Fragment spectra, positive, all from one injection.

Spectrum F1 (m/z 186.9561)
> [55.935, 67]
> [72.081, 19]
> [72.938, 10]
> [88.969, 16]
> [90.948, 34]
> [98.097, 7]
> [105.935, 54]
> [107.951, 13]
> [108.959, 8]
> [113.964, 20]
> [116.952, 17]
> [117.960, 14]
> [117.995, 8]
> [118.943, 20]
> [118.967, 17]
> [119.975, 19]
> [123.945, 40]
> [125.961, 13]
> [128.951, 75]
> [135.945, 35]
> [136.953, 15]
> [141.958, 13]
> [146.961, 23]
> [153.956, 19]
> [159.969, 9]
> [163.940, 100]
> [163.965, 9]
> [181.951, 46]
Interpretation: Likely inorganic or metal-containing ion. Confidence 0.80. Retention 6 s.

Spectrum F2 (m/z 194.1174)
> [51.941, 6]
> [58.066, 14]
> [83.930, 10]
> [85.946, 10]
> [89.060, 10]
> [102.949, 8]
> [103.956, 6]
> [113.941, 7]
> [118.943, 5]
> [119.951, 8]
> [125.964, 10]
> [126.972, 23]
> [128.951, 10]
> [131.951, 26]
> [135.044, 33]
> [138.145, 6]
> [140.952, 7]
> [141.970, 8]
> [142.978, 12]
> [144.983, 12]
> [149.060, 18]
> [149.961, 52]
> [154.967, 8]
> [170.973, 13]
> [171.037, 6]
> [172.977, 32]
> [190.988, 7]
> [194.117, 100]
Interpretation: Ion formula C11H16NO2+; adduct and structure open. A better scan would help confirm this. Much of the strong signal is not assigned to this ion. Retention 8 s.

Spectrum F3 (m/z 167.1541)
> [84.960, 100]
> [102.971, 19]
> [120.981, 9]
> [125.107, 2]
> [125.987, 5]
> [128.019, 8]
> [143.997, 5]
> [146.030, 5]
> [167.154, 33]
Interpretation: Best ion formula, uncertain: C10H19N2+. This spectrum alone may not be enough to confirm it. Much of the strong signal is not assigned to this ion. Retention 11 s.

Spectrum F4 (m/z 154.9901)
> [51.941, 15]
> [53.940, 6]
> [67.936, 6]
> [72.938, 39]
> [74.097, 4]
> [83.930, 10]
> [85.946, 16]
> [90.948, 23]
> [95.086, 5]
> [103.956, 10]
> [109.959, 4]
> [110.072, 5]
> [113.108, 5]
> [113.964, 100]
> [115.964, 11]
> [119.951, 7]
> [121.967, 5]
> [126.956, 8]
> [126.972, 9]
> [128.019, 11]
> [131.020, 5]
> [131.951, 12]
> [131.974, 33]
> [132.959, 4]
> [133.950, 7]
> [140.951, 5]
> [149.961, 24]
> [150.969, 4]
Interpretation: Likely inorganic or metal-containing ion. Confidence 0.80. Retention 12 s.

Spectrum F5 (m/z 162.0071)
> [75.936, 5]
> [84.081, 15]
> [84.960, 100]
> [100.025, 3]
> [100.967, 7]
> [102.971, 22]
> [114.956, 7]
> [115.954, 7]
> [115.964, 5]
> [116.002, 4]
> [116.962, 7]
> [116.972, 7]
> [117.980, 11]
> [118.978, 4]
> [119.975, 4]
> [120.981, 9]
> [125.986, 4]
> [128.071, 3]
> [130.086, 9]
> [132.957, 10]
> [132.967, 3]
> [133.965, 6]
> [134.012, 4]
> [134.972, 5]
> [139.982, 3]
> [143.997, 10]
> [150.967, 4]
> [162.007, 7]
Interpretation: Likely inorganic or metal-containing ion. Confidence 0.80. Retention 13 s.

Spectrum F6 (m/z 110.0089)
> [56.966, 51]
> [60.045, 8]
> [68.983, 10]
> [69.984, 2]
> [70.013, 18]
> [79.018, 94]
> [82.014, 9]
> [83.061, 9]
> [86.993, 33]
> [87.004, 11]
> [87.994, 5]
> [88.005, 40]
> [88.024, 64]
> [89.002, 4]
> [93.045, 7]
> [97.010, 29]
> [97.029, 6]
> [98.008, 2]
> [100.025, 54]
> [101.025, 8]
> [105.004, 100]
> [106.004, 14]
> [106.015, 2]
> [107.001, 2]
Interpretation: Probably not a sample metabolite as such: magnesium adduct ion, MgC3H4NO2+. Confidence 0.71. Retention 13 s.

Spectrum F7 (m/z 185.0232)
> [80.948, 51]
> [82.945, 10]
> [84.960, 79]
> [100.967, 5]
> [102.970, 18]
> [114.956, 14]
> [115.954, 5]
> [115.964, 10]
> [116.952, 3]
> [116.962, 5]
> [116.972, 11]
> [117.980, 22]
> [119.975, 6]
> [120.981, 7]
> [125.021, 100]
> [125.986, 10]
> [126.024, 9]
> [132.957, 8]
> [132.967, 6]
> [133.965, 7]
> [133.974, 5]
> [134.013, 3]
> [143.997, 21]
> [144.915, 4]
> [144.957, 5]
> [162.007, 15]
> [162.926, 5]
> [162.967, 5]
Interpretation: Likely inorganic or metal-containing ion. Confidence 0.80. Retention 13 s.

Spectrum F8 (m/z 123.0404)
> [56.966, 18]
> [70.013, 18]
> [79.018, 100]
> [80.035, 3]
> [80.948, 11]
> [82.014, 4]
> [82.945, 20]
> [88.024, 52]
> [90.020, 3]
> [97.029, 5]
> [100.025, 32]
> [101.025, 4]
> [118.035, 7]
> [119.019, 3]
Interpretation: Probably not a sample metabolite as such: magnesium adduct ion, MgC4H7N2O+. A better scan would help confirm this. Confidence 0.85. Retention 13 s.

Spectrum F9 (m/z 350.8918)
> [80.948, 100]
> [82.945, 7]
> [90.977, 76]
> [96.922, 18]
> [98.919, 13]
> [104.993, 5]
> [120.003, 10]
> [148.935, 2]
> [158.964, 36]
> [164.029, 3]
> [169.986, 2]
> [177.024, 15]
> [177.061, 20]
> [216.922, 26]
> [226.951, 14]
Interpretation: Likely inorganic or metal-containing ion. Confidence 0.80. Retention 13 s.

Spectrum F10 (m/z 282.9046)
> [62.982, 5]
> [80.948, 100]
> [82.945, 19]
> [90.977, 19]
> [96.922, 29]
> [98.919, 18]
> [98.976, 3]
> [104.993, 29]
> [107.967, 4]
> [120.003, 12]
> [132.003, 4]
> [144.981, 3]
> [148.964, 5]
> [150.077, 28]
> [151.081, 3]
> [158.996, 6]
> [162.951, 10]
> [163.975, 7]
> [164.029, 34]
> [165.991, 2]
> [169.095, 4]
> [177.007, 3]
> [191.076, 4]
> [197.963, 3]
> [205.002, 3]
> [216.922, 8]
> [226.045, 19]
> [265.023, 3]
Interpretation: Likely inorganic or metal-containing ion. A better scan would help confirm this. Confidence 0.78. Retention 14 s.

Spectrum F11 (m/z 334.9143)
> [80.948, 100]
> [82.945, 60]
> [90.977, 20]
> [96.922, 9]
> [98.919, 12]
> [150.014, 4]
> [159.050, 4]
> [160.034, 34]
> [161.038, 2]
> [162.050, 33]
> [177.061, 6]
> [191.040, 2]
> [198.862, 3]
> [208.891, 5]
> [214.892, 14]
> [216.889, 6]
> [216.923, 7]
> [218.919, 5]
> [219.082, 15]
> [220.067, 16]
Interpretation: Likely inorganic or metal-containing ion. A better scan would help confirm this. Confidence 0.78. Retention 14 s.

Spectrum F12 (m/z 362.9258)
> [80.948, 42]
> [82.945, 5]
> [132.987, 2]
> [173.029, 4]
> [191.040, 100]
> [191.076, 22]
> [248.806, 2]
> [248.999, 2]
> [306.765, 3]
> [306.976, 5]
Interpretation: Likely inorganic or metal-containing ion. A better scan would help confirm this. Confidence 0.78. Retention 14 s.

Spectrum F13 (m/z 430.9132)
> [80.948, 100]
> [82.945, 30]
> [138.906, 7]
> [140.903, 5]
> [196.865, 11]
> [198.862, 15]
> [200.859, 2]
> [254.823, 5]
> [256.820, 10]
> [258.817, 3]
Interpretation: Likely inorganic or metal-containing ion. Confidence 0.80. Retention 14 s.

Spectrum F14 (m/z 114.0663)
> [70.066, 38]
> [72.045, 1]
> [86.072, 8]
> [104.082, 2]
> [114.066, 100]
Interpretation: Ion formula C4H8N3O+; adduct and structure open. Retention 15 s.

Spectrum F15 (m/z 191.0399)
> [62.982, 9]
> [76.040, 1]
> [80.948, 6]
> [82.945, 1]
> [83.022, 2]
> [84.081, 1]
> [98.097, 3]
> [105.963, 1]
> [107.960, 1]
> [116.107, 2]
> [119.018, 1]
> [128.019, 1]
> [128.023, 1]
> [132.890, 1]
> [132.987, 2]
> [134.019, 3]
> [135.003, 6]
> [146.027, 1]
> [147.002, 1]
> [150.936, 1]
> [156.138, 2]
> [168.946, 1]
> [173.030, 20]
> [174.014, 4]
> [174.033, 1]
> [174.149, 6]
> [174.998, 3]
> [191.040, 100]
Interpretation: Precursor loses NH3 to 174.014, H2O to 173.030. No formula scored well. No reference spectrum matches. Retention 16 s.

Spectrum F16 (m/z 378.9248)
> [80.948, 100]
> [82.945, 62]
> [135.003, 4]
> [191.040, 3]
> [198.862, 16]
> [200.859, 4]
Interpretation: Likely inorganic or metal-containing ion. Confidence 0.80. Retention 17 s.

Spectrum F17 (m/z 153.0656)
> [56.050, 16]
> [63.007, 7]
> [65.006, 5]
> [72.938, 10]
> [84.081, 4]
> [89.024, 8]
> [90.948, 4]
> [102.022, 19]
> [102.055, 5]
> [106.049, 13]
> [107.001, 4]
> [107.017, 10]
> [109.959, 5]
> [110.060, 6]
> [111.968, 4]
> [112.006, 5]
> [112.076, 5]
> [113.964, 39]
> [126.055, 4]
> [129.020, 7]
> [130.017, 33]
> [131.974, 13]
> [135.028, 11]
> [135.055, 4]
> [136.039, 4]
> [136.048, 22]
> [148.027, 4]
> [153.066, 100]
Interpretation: Best ion formula, uncertain: C7H9N2O2+. Retention 18 s.

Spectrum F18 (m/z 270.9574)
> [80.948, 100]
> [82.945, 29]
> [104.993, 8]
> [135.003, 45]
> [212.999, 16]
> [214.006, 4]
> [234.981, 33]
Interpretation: Likely inorganic or metal-containing ion. A better scan would help confirm this. Confidence 0.78. Retention 18 s.

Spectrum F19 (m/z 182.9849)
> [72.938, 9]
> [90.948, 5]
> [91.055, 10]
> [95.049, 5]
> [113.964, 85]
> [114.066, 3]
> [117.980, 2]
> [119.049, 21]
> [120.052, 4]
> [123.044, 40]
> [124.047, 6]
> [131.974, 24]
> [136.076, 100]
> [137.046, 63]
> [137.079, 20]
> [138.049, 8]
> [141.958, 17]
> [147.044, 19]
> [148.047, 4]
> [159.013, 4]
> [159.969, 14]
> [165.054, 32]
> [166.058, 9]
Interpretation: Probably not a sample metabolite as such: iron adduct ion, FeC5H7N2O2+. A better scan would help confirm this. Confidence 0.76. Retention 19 s.

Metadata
Sample origin: Homo sapiens
MS platform: Q Exactive
Material: blood plasma
Data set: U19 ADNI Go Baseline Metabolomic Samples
